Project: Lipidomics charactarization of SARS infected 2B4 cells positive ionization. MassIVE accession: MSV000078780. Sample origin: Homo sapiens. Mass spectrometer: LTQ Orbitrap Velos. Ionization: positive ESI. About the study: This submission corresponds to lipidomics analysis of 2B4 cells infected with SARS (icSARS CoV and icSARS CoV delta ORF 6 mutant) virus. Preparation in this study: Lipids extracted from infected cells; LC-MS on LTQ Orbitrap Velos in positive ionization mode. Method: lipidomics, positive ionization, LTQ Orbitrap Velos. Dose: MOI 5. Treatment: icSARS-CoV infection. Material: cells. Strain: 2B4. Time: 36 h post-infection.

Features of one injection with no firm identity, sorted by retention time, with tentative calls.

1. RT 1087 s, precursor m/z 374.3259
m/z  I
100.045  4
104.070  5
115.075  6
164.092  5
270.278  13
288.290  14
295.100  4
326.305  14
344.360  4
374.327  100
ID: Best ion formula, uncertain: C21H44NO4+. Confidence 0.78.
Annotated peaks: 374.327 = C21H44NO4+ precursor; 326.305 = C20H40NO2+; 288.290 = C17H38NO2+; 270.278 = C17H36NO+; 164.092 = C6H14NO4+; 115.075 = C6H11O2+; 104.070 = C4H10NO2+

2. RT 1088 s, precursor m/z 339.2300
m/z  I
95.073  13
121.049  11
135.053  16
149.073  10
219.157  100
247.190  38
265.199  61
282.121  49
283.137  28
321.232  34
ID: Composition C23H31O2+; not identified further. This scan alone may not settle the call. Much of the strong signal is not assigned to this ion.

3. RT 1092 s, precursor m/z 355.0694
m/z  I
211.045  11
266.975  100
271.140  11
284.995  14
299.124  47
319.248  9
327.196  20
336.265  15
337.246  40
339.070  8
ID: Likely siloxane background ion. This scan alone may not settle the call. Confidence 0.93.

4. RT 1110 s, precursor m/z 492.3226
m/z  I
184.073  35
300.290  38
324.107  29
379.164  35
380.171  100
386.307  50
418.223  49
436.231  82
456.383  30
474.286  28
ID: Composition C28H47NO4P+; not identified further. This ion alone may not settle the call.

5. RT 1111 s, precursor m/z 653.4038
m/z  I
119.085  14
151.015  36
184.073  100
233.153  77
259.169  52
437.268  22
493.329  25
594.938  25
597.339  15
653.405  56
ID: Low-mass fragments fit 119.085 C9H11+. No confident formula. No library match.

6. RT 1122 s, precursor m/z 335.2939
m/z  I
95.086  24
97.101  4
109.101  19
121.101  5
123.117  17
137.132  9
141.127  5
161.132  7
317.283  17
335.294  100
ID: C22H39O2+; most likely C22H38O2 as [M+H]+. No structure assigned. Likely class: Fatty Acyls. Confidence 0.85.
Annotated peaks: 335.294 = C22H39O2+ precursor; 317.283 = C22H37O+; 161.132 = C12H17+; 141.127 = C9H17O+; 137.132 = C10H17+; 123.117 = C9H15+; 121.101 = C9H13+; 109.101 = C8H13+; 97.101 = C7H13+; 95.086 = C7H11+

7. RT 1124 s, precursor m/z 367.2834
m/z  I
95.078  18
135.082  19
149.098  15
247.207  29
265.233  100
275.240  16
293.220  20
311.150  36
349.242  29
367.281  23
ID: Composition C22H39O4+; not identified further. This scan alone may not settle the call. Much of the strong signal is not assigned to this ion.

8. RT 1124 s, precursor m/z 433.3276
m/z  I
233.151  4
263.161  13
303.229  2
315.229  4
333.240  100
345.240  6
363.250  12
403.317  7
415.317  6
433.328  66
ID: Formula candidates: C22H45N2O6+ 0.30; C25H46NaO4+ 0.23. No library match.

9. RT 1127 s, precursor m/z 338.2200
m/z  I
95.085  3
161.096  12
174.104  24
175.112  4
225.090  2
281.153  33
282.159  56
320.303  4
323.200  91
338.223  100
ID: Best ion formula, uncertain: C21H28N3O+. Confidence 0.59.
Annotated peaks: 338.223 = C21H28N3O+ precursor; 323.200 = C20H25N3O+•; 282.159 = C17H20N3O+; 281.153 = C17H19N3O+•; 175.112 = C12H15O+; 174.104 = C12H14O+•; 161.096 = C11H13O+

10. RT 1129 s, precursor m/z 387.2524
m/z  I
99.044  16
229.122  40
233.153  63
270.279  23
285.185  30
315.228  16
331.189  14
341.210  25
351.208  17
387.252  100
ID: Best ion formula, uncertain: C24H35O4+. Confidence 0.75.
Annotated peaks: 387.252 = C24H35O4+ precursor; 341.210 = C22H29O3+; 331.189 = C20H27O4+; 285.185 = C19H25O2+; 233.153 = C15H21O2+; 229.122 = C15H17O2+; 99.044 = C5H7O2+

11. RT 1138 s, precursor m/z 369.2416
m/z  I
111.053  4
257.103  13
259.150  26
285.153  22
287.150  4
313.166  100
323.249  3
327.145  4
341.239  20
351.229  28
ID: Composition C24H33O3+; not identified further. This scan alone may not settle the call. Much of the strong signal is not assigned to this ion.

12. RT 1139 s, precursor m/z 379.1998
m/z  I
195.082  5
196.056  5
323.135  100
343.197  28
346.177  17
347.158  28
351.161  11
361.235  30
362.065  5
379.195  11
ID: Best ion formula, uncertain: C20H33ClNaO3+. This ion alone may not settle the call. Much of the strong signal is not assigned to this ion.

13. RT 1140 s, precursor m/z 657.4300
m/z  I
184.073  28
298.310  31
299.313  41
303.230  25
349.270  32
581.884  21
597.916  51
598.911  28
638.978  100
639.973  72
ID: No confident formula. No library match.

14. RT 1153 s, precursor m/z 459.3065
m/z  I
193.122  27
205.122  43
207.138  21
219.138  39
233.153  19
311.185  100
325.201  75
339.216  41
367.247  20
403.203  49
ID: No confident formula. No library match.

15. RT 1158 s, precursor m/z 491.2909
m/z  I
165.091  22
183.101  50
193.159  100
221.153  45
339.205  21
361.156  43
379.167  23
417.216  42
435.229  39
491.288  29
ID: Neutral losses: C4H8 to 435.229. Formula candidates: C28H44O5P+ 0.68; C30H39N2O4+ 0.32. If right, neutral C28H43O5P, [M+H]+. Assuming C28H44O5P+: main product ions: 435.229 C24H36O5P+, 417.216 C24H34O4P+, 379.167 C20H28O5P+, 361.156 C20H26O4P+, 221.153 C14H21O2+, 193.159 C13H21O+, 165.091 C10H13O2+. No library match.
